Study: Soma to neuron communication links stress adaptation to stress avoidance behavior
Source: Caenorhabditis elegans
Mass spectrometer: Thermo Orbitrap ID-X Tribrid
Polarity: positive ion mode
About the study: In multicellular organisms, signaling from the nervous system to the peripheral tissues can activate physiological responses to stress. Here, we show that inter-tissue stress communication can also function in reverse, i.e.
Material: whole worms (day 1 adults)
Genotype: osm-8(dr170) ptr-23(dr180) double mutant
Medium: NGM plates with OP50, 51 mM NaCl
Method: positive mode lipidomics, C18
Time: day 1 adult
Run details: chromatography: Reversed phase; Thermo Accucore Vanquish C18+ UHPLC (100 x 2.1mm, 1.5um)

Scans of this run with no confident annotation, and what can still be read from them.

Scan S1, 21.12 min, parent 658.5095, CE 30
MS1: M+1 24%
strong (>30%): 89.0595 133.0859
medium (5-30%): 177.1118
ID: Ion C33H72NO11+, likely [M+NH4]+ of C33H68O11; structure open.
Peaks: 89.0595 = C4H9O2+; 133.0859 = C6H13O3+; 177.1118 = C8H17O4+
Candidates for C33H68O11 [M+NH4]+, with the chance of each: C13-Alcohol-10-ethoxylate, CCCCCCCCCCCCCOCCOCCOCCOCCOCCOCCOCCOCCOCCOCCO (22%); something else (78%)

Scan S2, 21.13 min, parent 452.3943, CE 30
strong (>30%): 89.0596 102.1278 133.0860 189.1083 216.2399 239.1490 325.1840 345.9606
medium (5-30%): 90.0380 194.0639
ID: Ion formula probably C24H54NO6+.
Peaks: 239.1490 = C10H23O6+

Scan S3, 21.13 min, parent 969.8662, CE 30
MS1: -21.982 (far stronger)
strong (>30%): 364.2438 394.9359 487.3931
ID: Ion formula probably C62H114NO6+. The selected precursor is its M+1 isotope peak.

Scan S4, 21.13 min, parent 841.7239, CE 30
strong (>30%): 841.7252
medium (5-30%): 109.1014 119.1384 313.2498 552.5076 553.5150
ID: Ion formula probably C52H98NaO6+. Another ion of the same compound would help confirm this.

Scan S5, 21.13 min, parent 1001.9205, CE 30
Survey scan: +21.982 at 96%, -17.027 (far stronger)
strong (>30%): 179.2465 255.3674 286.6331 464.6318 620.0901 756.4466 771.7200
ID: Ion formula probably C63H121N2O6+. Another ion of the same compound would help confirm this. Much of the strong signal is not assigned to this ion.

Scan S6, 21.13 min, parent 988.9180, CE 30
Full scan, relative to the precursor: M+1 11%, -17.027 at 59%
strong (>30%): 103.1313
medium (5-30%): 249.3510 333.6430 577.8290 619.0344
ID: Ion formula probably C63H120NO6+. The selected precursor is its M+2 isotope peak.

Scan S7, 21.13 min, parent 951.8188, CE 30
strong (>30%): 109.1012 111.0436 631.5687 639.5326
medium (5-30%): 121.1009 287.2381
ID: Ion formula probably C61H108NO6+. The selected precursor is its M+1 isotope peak.

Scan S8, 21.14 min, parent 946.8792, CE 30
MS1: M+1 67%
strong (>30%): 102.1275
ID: Ion formula probably C60H116NO6+.
